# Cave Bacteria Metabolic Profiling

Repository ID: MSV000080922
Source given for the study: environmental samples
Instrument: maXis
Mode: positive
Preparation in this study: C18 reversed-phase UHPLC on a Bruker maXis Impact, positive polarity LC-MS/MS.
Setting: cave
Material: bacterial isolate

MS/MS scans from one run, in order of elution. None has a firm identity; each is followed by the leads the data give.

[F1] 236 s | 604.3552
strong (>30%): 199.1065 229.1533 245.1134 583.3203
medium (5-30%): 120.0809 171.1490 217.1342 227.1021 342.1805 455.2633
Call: No annotation.

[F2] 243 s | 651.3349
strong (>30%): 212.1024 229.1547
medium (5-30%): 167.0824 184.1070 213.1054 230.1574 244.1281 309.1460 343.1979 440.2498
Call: Likely formula C30H46N6O10 ([M+H]+, ion C30H47N6O10+). This scan alone may not settle the call.
Peaks:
167.0824: C8H11N2O2+
184.1070: C8H14N3O2+
212.1024: C9H14N3O3+
229.1547: C11H21N2O3+

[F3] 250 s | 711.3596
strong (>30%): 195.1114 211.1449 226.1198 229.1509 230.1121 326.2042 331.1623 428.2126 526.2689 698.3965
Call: No annotation.
